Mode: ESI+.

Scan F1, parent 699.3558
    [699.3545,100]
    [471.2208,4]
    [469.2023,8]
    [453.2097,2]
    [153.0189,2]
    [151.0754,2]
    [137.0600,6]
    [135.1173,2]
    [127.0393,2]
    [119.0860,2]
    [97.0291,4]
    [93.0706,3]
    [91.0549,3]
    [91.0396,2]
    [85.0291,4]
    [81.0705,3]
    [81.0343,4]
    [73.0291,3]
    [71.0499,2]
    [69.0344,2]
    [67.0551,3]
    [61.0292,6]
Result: Assigned ions: 471.2208 C21H36NaO10+, 137.0600 C8H9O2+, 97.0291 C5H5O2+, 61.0292 C2H5O2+. Ion formula probably C33H56NaO14+. Confidence 0.63. CE 27.5.

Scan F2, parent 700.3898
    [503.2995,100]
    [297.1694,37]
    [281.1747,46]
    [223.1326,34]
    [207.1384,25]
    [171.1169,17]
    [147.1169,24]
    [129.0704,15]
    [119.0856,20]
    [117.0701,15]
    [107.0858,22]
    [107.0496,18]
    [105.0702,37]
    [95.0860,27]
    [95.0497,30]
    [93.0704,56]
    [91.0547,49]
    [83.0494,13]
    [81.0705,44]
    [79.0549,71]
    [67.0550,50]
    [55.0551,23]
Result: Peaks explained: 503.2995 C29H43O7+, 93.0704 C7H9+, 79.0549 C6H7+, 67.0550 C5H7+. Ion C35H58NO13+, likely [M+NH4]+ of C35H54O13; structure open. Confidence 0.78. CE 27.5.

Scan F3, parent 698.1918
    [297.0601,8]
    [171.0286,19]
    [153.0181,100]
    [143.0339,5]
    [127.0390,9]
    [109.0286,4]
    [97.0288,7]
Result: Ion formula probably C30H36NO18+. Confidence 0.82. CE 27.5.

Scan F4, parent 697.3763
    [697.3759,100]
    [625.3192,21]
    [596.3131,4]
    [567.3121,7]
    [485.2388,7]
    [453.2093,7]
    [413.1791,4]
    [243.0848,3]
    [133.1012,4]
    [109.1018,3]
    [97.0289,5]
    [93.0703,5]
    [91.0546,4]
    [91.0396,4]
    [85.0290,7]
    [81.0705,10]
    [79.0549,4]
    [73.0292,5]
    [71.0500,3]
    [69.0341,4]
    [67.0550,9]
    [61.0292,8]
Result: Ion formula probably C34H58NaO13+. Confidence 0.56. CE 27.5.

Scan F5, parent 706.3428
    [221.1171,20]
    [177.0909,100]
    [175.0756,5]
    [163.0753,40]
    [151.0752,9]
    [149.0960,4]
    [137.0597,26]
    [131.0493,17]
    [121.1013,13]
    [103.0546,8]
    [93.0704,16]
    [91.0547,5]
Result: By mass alone: 121.1013 C9H13+, 103.0546 C8H7+, 93.0704 C7H9+. Tentative formulas, best first: C36H52NO13+ (97% of fragment height). The first would be C36H48O13 as [M+NH4]+. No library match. CE 27.5.

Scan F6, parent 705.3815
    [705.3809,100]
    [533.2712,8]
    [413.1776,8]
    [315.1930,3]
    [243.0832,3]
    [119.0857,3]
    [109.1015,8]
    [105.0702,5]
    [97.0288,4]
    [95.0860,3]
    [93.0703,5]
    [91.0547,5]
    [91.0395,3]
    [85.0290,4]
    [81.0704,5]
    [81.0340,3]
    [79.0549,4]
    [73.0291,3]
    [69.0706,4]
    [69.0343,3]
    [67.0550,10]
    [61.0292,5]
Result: By mass alone: 109.1015 C8H13+, 105.0702 C8H9+, 97.0288 C5H5O2+, 93.0703 C7H9+, 91.0547 C7H7+, 85.0290 C4H5O2+, 81.0704 C6H9+, 79.0549 C6H7+. Formula: undetermined. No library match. CE 27.5.

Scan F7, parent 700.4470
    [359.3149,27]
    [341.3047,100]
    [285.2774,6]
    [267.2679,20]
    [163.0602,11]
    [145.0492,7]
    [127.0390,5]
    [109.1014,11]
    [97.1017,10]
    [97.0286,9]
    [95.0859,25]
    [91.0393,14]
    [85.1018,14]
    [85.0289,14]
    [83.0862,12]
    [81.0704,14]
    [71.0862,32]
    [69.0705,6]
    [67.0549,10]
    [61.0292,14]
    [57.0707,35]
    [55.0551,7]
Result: Ion formula probably C33H66NO14+. CE 27.5.

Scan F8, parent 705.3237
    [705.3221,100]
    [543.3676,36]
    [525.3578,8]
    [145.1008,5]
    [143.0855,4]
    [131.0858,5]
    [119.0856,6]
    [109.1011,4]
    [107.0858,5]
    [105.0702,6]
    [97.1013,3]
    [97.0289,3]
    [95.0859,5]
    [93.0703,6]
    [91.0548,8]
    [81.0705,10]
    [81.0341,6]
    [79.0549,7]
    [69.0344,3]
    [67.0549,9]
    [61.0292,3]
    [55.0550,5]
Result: By mass alone: 119.0856 C9H11+, 105.0702 C8H9+, 93.0703 C7H9+, 91.0548 C7H7+, 81.0705 C6H9+, 81.0341 C5H5O+, 79.0549 C6H7+, 67.0549 C5H7+. Formula: undetermined. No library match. CE 27.5.

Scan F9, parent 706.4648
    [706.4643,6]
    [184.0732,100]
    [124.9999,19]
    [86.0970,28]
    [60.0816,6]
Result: The ion is C36H69NO10P+. Confidence 0.98. CE 27.5.

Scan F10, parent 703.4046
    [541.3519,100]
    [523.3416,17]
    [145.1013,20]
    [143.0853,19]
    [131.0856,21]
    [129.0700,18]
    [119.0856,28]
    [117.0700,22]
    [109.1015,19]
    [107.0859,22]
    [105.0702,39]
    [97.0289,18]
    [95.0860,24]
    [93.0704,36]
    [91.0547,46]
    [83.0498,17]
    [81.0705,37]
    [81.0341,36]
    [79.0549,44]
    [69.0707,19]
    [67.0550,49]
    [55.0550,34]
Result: Precursor loses C6H10O5 to 541.3519, C6H12O6 to 523.3416. By mass alone: 119.0856 C9H11+, 105.0702 C8H9+, 95.0860 C7H11+, 93.0704 C7H9+, 91.0547 C7H7+, 81.0705 C6H9+, 81.0341 C5H5O+, 79.0549 C6H7+. Formula: undetermined. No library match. CE 27.5.

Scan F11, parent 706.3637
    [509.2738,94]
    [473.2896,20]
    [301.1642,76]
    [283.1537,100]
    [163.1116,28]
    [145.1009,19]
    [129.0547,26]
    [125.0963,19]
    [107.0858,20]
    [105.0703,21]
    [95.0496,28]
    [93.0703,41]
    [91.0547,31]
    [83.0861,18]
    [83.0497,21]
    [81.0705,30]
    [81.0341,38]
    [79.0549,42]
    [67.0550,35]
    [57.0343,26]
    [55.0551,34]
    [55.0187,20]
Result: Main product ions: 509.2738 C27H41O9+, 301.1642 C15H25O6+, 283.1537 C15H23O5+. A weak lead: MGDG 24:5;O5, C33H52O15, [M+NH4]+. Confidence 0.51. CE 27.5.

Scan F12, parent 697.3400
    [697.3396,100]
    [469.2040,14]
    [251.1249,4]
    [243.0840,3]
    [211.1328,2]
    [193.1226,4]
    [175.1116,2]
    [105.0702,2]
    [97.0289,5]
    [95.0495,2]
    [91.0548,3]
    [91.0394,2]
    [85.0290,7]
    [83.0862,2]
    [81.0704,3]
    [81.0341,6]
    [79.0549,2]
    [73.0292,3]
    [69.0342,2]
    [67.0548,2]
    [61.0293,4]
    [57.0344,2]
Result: Peaks explained: 469.2040 C21H34NaO10+, 85.0290 C4H5O2+. A weak lead: MGDG 24:4;O4, C33H54O14, [M+Na]+. Confidence 0.52. CE 27.5.

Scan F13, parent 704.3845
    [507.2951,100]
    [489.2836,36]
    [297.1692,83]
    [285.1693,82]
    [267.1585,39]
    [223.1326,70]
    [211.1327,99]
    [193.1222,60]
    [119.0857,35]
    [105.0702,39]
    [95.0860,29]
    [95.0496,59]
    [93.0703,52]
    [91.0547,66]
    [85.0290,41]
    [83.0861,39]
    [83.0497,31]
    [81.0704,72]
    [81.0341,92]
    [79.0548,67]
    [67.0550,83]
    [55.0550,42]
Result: Ion C34H58NO14+, likely [M+NH4]+ of C34H54O14; structure open. Confidence 0.88. CE 27.5.

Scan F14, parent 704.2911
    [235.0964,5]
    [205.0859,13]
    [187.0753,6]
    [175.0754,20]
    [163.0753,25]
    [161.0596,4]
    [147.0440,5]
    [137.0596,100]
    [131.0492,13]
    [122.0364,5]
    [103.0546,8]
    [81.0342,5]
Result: Ion C35H46NO14+, likely [M+NH4]+ of C35H42O14; structure open. Confidence 0.81. CE 27.5.

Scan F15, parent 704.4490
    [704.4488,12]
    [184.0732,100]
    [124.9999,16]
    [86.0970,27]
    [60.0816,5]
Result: A weak lead: PC 28:3;O2, C36H66NO10P, [M+H]+. Confidence 0.66. CE 27.5.

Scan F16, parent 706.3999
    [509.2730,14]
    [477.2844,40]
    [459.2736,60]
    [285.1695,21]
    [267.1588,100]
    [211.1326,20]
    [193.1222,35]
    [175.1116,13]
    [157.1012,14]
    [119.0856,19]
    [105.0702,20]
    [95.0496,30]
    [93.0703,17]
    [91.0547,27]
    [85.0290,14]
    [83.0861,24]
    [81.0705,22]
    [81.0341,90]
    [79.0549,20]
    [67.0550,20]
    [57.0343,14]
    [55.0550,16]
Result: Ion C34H60NO14+, likely [M+NH4]+ of C34H56O14; structure open. Confidence 0.78. CE 27.5.

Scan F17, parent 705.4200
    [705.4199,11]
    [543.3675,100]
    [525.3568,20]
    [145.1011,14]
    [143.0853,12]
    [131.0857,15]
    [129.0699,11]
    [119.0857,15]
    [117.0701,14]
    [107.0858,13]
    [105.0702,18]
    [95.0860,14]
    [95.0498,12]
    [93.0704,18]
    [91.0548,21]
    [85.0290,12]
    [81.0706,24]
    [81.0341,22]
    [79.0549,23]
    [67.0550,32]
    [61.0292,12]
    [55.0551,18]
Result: Precursor loses C6H10O5 to 543.3675, C6H12O6 to 525.3568. By mass alone: 131.0857 C10H11+, 119.0857 C9H11+, 105.0702 C8H9+, 93.0704 C7H9+, 91.0548 C7H7+, 81.0706 C6H9+, 81.0341 C5H5O+, 79.0549 C6H7+. Formula: undetermined. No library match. CE 27.5.

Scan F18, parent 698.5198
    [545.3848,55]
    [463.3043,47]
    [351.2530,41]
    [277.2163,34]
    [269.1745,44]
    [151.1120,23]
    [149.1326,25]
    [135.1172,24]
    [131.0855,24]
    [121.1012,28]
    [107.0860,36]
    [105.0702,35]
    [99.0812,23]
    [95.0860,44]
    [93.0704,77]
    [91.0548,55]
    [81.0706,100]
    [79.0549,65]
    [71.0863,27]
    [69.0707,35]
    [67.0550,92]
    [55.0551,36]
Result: By mass alone: 121.1012 C9H13+, 107.0860 C8H11+, 105.0702 C8H9+, 95.0860 C7H11+, 93.0704 C7H9+, 91.0548 C7H7+, 81.0706 C6H9+, 79.0549 C6H7+. Formula: undetermined. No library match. CE 27.5.

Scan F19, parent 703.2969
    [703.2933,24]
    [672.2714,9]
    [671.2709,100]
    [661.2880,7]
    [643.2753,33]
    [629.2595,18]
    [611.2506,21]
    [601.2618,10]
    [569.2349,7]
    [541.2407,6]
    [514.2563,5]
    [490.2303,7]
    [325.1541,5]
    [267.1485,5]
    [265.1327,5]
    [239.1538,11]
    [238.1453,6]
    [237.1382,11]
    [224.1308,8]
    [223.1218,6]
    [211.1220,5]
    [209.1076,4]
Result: Precursor loses CH4O to 671.2709, C2H4O2 to 643.2753. Ion formula probably C37H43N4O10+. Confidence 0.61. CE 27.5.

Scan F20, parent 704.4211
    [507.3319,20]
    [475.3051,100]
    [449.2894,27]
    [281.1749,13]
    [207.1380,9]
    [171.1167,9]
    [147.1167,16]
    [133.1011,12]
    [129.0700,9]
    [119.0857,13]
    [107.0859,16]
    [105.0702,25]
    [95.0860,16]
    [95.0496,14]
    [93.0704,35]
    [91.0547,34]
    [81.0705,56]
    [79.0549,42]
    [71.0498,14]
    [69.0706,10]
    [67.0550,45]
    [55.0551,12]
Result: Fragment formulas: 81.0705 C6H9+, 67.0550 C5H7+. The ion is C35H62NO13+. Confidence 0.93. CE 27.5.

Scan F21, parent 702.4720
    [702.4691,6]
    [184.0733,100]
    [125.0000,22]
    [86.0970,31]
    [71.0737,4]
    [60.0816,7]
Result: Main product ions: 184.0733 C5H15NO4P+, 125.0000 C2H6O4P+, 86.0970 C5H12N+, 60.0816 C3H10N+. Ion formula probably C37H69NO9P+. CE 27.5.

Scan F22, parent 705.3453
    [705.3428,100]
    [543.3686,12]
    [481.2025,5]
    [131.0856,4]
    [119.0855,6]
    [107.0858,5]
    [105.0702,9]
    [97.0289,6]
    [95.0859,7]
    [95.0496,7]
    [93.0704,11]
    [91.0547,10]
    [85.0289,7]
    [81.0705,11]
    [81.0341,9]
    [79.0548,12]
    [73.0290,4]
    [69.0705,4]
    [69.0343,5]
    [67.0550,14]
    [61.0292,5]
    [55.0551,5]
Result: By mass alone: 105.0702 C8H9+, 95.0496 C6H7O+, 93.0704 C7H9+, 91.0547 C7H7+, 81.0705 C6H9+, 81.0341 C5H5O+, 79.0548 C6H7+, 67.0550 C5H7+. Tentative formulas, best first: C35H54NaO13+ (83% of fragment height); C37H53O13+ (83% of fragment height). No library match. CE 27.5.

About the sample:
Source given for the study: Stachyurus yunnanensis
Mass spectrometer: Q Exactive
Data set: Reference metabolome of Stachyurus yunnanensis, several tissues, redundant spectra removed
